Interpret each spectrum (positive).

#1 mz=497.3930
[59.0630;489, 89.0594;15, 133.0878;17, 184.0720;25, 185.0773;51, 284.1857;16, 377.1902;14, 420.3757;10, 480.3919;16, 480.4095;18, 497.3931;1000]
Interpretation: The ion is C28H53N2O5+. Another ion of the same compound would help confirm this. Retention time: 4.1 min.

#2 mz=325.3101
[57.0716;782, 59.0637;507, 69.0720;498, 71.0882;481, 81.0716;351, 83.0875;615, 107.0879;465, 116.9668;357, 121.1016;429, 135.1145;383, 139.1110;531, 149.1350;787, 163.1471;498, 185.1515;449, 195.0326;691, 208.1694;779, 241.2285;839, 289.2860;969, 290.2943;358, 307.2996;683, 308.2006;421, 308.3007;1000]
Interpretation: Losses from the precursor: H2O to 307.2996. Fragments with one fitting formula: 121.1016 C9H13+. Retention time: 4.2 min.

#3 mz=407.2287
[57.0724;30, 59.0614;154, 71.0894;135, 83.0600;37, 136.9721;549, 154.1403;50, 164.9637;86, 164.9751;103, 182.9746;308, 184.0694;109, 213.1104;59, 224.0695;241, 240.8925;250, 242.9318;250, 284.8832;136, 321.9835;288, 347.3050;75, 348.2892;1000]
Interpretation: Tentative composition C20H39O4S2+. Much of the strong signal is not assigned to this ion. Retention time: 4.1 min.

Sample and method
Organism or sample type: Homo sapiens
This injection: material: fasted plasma; method: positive mode QTOF; clinical group: bipolar disorder (type I)
Project: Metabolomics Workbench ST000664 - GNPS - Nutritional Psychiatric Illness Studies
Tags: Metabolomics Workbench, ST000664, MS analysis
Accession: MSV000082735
